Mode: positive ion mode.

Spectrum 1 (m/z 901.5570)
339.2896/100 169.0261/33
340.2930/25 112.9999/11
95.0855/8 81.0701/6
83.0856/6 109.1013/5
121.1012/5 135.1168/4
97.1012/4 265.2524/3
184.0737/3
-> Tentatively CCCCCCCCC=CCCCCCCCC(=O)OCC(O)COP(=O)(O)OC or a related isomer (C22H43O7P, [2M+H]+). Class: Glycerophospholipids. This ion alone may not settle the call. Eluted at 5.5 min.
Peak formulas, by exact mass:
- 339.2896 = C21H39O3+
- 169.0261 = C4H10O5P+
- 135.1168 = C10H15+
- 121.1012 = C9H13+
- 112.9999 = CH6O4P+
- 109.1013 = C8H13+
- 97.1012 = C7H13+
- 95.0855 = C7H11+
- 83.0856 = C6H11+
- 81.0701 = C6H9+

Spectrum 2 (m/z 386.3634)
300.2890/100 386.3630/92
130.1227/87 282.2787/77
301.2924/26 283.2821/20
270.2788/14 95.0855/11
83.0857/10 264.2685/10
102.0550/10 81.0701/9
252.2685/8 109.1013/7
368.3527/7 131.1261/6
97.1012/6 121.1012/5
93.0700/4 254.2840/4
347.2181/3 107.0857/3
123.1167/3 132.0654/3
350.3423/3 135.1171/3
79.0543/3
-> Likely formula C23H47NO3 ([M+H]+, ion C23H48NO3+). Eluted at 5.5 min.
Peak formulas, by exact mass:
- 386.3630 = precursor
- 368.3527 = C23H46NO2+
- 300.2890 = C18H38NO2+
- 282.2787 = C18H36NO+
- 270.2788 = C17H36NO+
- 252.2685 = C17H34N+
- 130.1227 = C7H16NO+
- 121.1012 = C9H13+
- 109.1013 = C8H13+
- 102.0550 = C4H8NO2+
- 97.1012 = C7H13+
- 95.0855 = C7H11+
- 93.0700 = C7H9+
- 83.0857 = C6H11+
- 81.0701 = C6H9+

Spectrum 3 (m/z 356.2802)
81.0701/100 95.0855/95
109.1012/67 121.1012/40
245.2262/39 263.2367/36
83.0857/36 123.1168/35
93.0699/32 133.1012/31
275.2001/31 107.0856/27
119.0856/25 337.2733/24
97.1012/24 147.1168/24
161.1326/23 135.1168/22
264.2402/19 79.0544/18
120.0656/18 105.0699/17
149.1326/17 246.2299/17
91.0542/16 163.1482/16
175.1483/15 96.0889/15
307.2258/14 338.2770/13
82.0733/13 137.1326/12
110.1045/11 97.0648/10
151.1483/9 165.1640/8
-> Tentatively the lipid FA 18:2 ester of glycolic acid (C20H34O4, [M+NH4]+). Eluted at 5.5 min.
Peak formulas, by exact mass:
- 307.2258 = C19H31O3+
- 275.2001 = C18H27O2+
- 263.2367 = C18H31O+
- 245.2262 = C18H29+
- 175.1483 = C13H19+
- 165.1640 = C12H21+
- 163.1482 = C12H19+
- 161.1326 = C12H17+
- 151.1483 = C11H19+
- 149.1326 = C11H17+
- 147.1168 = C11H15+
- 137.1326 = C10H17+
- 135.1168 = C10H15+
- 133.1012 = C10H13+
- 123.1168 = C9H15+
- 121.1012 = C9H13+
- 119.0856 = C9H11+
- 109.1012 = C8H13+
- 107.0856 = C8H11+
- 105.0699 = C8H9+
- 97.1012 = C7H13+
- 97.0648 = C6H9O+
- 95.0855 = C7H11+
- 93.0699 = C7H9+
- 91.0542 = C7H7+
- 83.0857 = C6H11+
- 81.0701 = C6H9+
- 79.0544 = C6H7+

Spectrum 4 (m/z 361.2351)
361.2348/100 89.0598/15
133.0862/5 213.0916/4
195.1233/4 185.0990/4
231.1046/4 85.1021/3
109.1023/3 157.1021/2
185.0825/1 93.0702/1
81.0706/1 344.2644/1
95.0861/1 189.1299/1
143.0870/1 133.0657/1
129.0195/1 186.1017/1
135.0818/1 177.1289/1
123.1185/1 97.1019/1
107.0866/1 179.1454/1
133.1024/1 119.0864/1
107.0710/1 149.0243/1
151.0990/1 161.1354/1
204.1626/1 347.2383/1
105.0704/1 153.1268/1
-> Ion formula probably C20H34NaO4+. Eluted at 5.5 min.
Peak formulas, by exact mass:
- 361.2348 = precursor
- 157.1021 = C12H13+
- 133.0657 = C9H9O+
- 119.0864 = C9H11+
- 109.1023 = C8H13+
- 107.0866 = C8H11+
- 107.0710 = C4H11O3+
- 97.1019 = C7H13+
- 95.0861 = C7H11+
- 93.0702 = C7H9+
- 85.1021 = C6H13+
- 81.0706 = C6H9+

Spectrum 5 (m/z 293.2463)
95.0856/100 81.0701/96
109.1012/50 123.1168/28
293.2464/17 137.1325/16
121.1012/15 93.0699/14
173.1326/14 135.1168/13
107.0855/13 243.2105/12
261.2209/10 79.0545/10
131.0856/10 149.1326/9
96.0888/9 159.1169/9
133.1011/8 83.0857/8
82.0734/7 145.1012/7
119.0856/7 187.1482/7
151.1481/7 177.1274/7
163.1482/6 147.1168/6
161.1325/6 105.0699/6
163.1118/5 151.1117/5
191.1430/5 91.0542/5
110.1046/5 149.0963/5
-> Tentatively the lipid FA 18:3 methyl ester (C19H32O2, [M+H]+). Eluted at 5.5 min.
Peak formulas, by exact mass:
- 293.2464 = precursor
- 261.2209 = C18H29O+
- 243.2105 = C18H27+
- 191.1430 = C13H19O+
- 177.1274 = C12H17O+
- 163.1482 = C12H19+
- 163.1118 = C11H15O+
- 161.1325 = C12H17+
- 159.1169 = C12H15+
- 151.1481 = C11H19+
- 151.1117 = C10H15O+
- 149.1326 = C11H17+
- 149.0963 = C10H13O+
- 147.1168 = C11H15+
- 145.1012 = C11H13+
- 137.1325 = C10H17+
- 135.1168 = C10H15+
- 133.1011 = C10H13+
- 131.0856 = C10H11+
- 123.1168 = C9H15+
- 121.1012 = C9H13+
- 119.0856 = C9H11+
- 109.1012 = C8H13+
- 107.0855 = C8H11+
- 105.0699 = C8H9+
- 95.0856 = C7H11+
- 93.0699 = C7H9+
- 91.0542 = C7H7+
- 83.0857 = C6H11+
- 81.0701 = C6H9+
- 79.0545 = C6H7+

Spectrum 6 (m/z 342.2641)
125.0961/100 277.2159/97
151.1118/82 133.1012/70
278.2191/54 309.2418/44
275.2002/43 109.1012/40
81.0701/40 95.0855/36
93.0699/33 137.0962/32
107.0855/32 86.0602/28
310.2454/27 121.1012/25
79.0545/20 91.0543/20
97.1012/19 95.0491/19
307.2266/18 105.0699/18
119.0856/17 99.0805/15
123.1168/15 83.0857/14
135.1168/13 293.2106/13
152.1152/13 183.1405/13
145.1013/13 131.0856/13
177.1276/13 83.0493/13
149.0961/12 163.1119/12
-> Composition C19H36NO4+; not identified further. This scan alone may not settle the call. Eluted at 5.5 min.
Peak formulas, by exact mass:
- 307.2266 = C19H31O3+
- 293.2106 = C18H29O3+
- 277.2159 = C18H29O2+
- 275.2002 = C18H27O2+
- 177.1276 = C12H17O+
- 163.1119 = C11H15O+
- 151.1118 = C10H15O+
- 149.0961 = C10H13O+
- 145.1013 = C11H13+
- 137.0962 = C9H13O+
- 135.1168 = C10H15+
- 133.1012 = C10H13+
- 131.0856 = C10H11+
- 125.0961 = C8H13O+
- 123.1168 = C9H15+
- 121.1012 = C9H13+
- 119.0856 = C9H11+
- 109.1012 = C8H13+
- 107.0855 = C8H11+
- 105.0699 = C8H9+
- 99.0805 = C6H11O+
- 97.1012 = C7H13+
- 95.0855 = C7H11+
- 95.0491 = C6H7O+
- 93.0699 = C7H9+
- 91.0543 = C7H7+
- 83.0857 = C6H11+
- 83.0493 = C5H7O+
- 81.0701 = C6H9+
- 79.0545 = C6H7+

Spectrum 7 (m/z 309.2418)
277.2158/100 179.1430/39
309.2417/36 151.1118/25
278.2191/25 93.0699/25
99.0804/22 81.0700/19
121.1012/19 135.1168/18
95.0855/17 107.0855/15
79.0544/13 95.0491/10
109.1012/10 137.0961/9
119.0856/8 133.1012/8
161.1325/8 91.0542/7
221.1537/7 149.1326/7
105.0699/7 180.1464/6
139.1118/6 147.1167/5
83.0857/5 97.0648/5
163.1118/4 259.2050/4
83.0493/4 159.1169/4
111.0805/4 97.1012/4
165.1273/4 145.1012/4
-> Likely the lipid FA 18:3;O methyl ester (C19H32O3, [M+H]+). Eluted at 5.5 min.
Peak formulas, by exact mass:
- 309.2417 = precursor
- 277.2158 = C18H29O2+
- 259.2050 = C18H27O+
- 221.1537 = C14H21O2+
- 179.1430 = C12H19O+
- 163.1118 = C11H15O+
- 161.1325 = C12H17+
- 151.1118 = C10H15O+
- 149.1326 = C11H17+
- 147.1167 = C11H15+
- 139.1118 = C9H15O+
- 137.0961 = C9H13O+
- 135.1168 = C10H15+
- 133.1012 = C10H13+
- 121.1012 = C9H13+
- 119.0856 = C9H11+
- 109.1012 = C8H13+
- 107.0855 = C8H11+
- 105.0699 = C8H9+
- 99.0804 = C6H11O+
- 97.0648 = C6H9O+
- 95.0855 = C7H11+
- 95.0491 = C6H7O+
- 93.0699 = C7H9+
- 91.0542 = C7H7+
- 83.0857 = C6H11+
- 81.0700 = C6H9+
- 79.0544 = C6H7+

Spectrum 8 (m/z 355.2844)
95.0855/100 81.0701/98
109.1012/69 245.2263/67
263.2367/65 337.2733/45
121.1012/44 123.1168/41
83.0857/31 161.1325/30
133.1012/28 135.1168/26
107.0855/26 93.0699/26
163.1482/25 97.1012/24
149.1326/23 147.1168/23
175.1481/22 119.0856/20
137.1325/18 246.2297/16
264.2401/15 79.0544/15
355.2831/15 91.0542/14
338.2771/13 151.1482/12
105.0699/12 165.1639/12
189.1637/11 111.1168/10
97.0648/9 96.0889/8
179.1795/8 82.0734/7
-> Likely formula C21H38O4 ([M+H]+, ion C21H39O4+). Eluted at 5.5 min.
Peak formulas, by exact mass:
- 355.2831 = precursor
- 337.2733 = C21H37O3+
- 263.2367 = C18H31O+
- 245.2263 = C18H29+
- 189.1637 = C14H21+
- 179.1795 = C13H23+
- 175.1481 = C13H19+
- 165.1639 = C12H21+
- 163.1482 = C12H19+
- 161.1325 = C12H17+
- 151.1482 = C11H19+
- 149.1326 = C11H17+
- 147.1168 = C11H15+
- 137.1325 = C10H17+
- 135.1168 = C10H15+
- 133.1012 = C10H13+
- 123.1168 = C9H15+
- 121.1012 = C9H13+
- 119.0856 = C9H11+
- 111.1168 = C8H15+
- 109.1012 = C8H13+
- 107.0855 = C8H11+
- 105.0699 = C8H9+
- 97.1012 = C7H13+
- 97.0648 = C6H9O+
- 95.0855 = C7H11+
- 93.0699 = C7H9+
- 91.0542 = C7H7+
- 83.0857 = C6H11+
- 81.0701 = C6H9+
- 79.0544 = C6H7+

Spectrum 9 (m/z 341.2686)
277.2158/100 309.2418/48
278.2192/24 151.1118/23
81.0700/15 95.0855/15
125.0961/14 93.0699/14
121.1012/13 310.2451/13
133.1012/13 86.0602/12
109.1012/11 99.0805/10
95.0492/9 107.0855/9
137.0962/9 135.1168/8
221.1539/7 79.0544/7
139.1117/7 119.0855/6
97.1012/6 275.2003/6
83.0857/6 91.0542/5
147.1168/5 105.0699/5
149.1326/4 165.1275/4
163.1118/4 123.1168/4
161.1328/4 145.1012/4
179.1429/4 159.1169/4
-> Likely formula C20H36O4 ([M+H]+, ion C20H37O4+). This scan alone may not settle the call. Eluted at 5.5 min.
Peak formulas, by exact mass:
- 309.2418 = C19H33O3+
- 277.2158 = C18H29O2+
- 275.2003 = C18H27O2+
- 165.1275 = C11H17O+
- 163.1118 = C11H15O+
- 151.1118 = C10H15O+
- 149.1326 = C11H17+
- 147.1168 = C11H15+
- 139.1117 = C9H15O+
- 137.0962 = C9H13O+
- 135.1168 = C10H15+
- 133.1012 = C10H13+
- 125.0961 = C8H13O+
- 123.1168 = C9H15+
- 121.1012 = C9H13+
- 119.0855 = C9H11+
- 109.1012 = C8H13+
- 107.0855 = C8H11+
- 105.0699 = C8H9+
- 99.0805 = C6H11O+
- 97.1012 = C7H13+
- 95.0855 = C7H11+
- 95.0492 = C6H7O+
- 93.0699 = C7H9+
- 91.0542 = C7H7+
- 83.0857 = C6H11+
- 81.0700 = C6H9+
- 79.0544 = C6H7+

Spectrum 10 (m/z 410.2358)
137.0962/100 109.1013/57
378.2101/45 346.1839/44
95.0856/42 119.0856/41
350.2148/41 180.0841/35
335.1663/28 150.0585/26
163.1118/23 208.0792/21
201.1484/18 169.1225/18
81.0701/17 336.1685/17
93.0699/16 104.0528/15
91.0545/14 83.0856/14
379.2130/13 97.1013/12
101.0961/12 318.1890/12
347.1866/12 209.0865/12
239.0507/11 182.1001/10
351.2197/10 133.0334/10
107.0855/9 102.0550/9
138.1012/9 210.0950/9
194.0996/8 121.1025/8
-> Ion formula probably C22H36NO4S+. Eluted at 5.5 min.
Peak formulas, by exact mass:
- 378.2101 = C21H32NO3S+
- 350.2148 = C20H32NO2S+
- 346.1839 = C20H28NO2S+
- 335.1663 = C19H27O3S+
- 318.1890 = C19H28NOS+
- 210.0950 = C11H16NOS+
- 209.0865 = C11H15NOS+•
- 208.0792 = C11H14NOS+
- 201.1484 = C11H21O3+
- 194.0996 = C11H16NS+
- 182.1001 = C10H16NS+
- 180.0841 = C10H14NS+
- 169.1225 = C10H17O2+
- 163.1118 = C11H15O+
- 150.0585 = C5H12NO2S+
- 137.0962 = C9H13O+
- 119.0856 = C9H11+
- 109.1013 = C8H13+
- 107.0855 = C8H11+
- 104.0528 = C4H10NS+
- 102.0550 = C4H8NO2+
- 101.0961 = C6H13O+
- 97.1013 = C7H13+
- 95.0856 = C7H11+
- 93.0699 = C7H9+
- 91.0545 = C7H7+
- 83.0856 = C6H11+
- 81.0701 = C6H9+

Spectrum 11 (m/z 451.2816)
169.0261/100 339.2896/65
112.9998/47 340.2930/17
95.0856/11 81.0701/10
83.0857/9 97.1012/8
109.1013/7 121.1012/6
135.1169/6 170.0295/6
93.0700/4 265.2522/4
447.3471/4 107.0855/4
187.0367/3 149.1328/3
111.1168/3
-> Tentatively CCCCCCCCC=CCCCCCCCC(=O)OCC(O)COP(=O)(O)OC or a related isomer (C22H43O7P, [M+H]+). Eluted at 5.6 min.
Peak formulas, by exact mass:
- 339.2896 = C21H39O3+
- 169.0261 = C4H10O5P+
- 135.1169 = C10H15+
- 121.1012 = C9H13+
- 112.9998 = CH6O4P+
- 109.1013 = C8H13+
- 97.1012 = C7H13+
- 95.0856 = C7H11+
- 93.0700 = C7H9+
- 83.0857 = C6H11+
- 81.0701 = C6H9+
Ranked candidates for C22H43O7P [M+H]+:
- CCCCCCCCC=CCCCCCCCC(=O)OCC(O)COP(=O)(O)OC: 63%
- CCCCCCCCC=CCCCCCCCC(=O)OC(CO)COP(=O)(O)OC: 8%
- something else: 29%

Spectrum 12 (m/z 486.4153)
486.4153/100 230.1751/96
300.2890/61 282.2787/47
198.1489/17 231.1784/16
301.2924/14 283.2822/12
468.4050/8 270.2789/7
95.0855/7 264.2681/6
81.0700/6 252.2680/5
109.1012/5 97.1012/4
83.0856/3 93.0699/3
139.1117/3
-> Tentatively the lipid Cer 28:1;O4 (C28H55NO5, [M+H]+). Eluted at 5.6 min.
Peak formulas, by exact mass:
- 486.4153 = precursor
- 468.4050 = C28H54NO4+
- 300.2890 = C18H38NO2+
- 282.2787 = C18H36NO+
- 270.2789 = C17H36NO+
- 264.2681 = C18H34N+
- 252.2680 = C17H34N+
- 230.1751 = C12H24NO3+
- 198.1489 = C11H20NO2+
- 109.1012 = C8H13+
- 95.0855 = C7H11+
- 81.0700 = C6H9+

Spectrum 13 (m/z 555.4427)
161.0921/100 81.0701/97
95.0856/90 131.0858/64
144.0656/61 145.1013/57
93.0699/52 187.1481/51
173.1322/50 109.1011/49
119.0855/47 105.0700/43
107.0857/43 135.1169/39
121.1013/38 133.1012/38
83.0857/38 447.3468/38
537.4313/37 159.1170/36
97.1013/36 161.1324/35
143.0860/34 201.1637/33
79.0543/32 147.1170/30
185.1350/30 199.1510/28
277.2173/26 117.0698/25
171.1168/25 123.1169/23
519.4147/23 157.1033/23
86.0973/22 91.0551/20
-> Precursor loses H2O to 537.4313. Low-mass fragments fit 173.1322 C13H17+, 171.1168 C13H15+, 161.1324 C12H17+, 159.1170 C12H15+, 147.1170 C11H15+, 145.1013 C11H13+, 144.0656 C6H10NO3+, 143.0860 C11H11+, 135.1169 C10H15+, 133.1012 C10H13+, 131.0858 C10H11+, 123.1169 C9H15+, 121.1013 C9H13+, 119.0855 C9H11+, 117.0698 C9H9+, 109.1011 C8H13+, 107.0857 C8H11+, 105.0700 C8H9+, 97.1013 C7H13+, 95.0856 C7H11+, 93.0699 C7H9+, 91.0551 C7H7+, 86.0973 C5H12N+, 83.0857 C6H11+, 81.0701 C6H9+, 79.0543 C6H7+. Often a marker: 91.0551 (benzyl or tropylium), 86.0973 (leucine or isoleucine immonium); isomers are possible. Formula: undetermined. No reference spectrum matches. Eluted at 5.6 min.

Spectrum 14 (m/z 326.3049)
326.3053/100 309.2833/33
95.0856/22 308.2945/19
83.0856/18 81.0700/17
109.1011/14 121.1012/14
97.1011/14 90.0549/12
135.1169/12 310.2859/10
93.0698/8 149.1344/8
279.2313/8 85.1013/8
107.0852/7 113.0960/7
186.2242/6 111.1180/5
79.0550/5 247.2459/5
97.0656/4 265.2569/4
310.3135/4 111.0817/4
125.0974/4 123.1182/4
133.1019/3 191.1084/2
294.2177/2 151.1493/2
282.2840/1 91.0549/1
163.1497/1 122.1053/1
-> Composition C20H40NO2+; not identified further. Eluted at 5.6 min.
Peak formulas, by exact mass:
- 326.3053 = precursor
- 308.2945 = C20H38NO+
- 135.1169 = C10H15+
- 133.1019 = C10H13+
- 121.1012 = C9H13+
- 113.0960 = C7H13O+
- 111.1180 = C8H15+
- 109.1011 = C8H13+
- 107.0852 = C8H11+
- 97.1011 = C7H13+
- 97.0656 = C6H9O+
- 95.0856 = C7H11+
- 93.0698 = C7H9+
- 91.0549 = C7H7+
- 90.0549 = C3H8NO2+
- 85.1013 = C6H13+
- 83.0856 = C6H11+
- 81.0700 = C6H9+
- 79.0550 = C6H7+

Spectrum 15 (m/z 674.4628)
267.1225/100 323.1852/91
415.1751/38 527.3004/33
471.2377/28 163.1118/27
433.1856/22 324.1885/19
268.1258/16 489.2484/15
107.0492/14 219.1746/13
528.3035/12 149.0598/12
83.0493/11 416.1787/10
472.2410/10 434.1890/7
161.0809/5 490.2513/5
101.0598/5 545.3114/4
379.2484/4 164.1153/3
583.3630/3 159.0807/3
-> Likely CC(C)(C)c1cc(CCC(=O)OCC(CO)(CO)COC(=O)CCc2cc(C(C)(C)C)c(O)c(C(C)(C)C)c2)cc(C(C)(C)C)c1O (C39H60O8, [M+NH4]+). Eluted at 5.6 min.
Peak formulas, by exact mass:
- 545.3114 = C31H45O8+
- 489.2484 = C27H37O8+
- 433.1856 = C23H29O8+
- 379.2484 = C22H35O5+
- 323.1852 = C18H27O5+
- 267.1225 = C14H19O5+
- 219.1746 = C15H23O+ (*Cc1cc(C(C)(C)C)c(O)c(C(C)(C)C)c1)
- 163.1118 = C11H15O+
- 161.0809 = C7H13O4+
- 149.0598 = C9H9O2+
- 107.0492 = C7H7O+ hydroxybenzyl
- 101.0598 = C5H9O2+
- 83.0493 = C5H7O+
Ranked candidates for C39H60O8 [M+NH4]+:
- CC(C)(C)c1cc(CCC(=O)OCC(CO)(CO)COC(=O)CCc2cc(C(C)(C)C)c(O)c(C(C)(C)C)c2)cc(C(C)(C)C)c1O: 76%
- something else: 24%

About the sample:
Organism: Zea mays
MS platform: Q-Exactive
Preparation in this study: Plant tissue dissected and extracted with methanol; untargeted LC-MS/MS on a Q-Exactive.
Material: corn plant tissue
Treatment: untreated control
Extract: methanol
Title: Corn-Bacillus Interaction V
Tags: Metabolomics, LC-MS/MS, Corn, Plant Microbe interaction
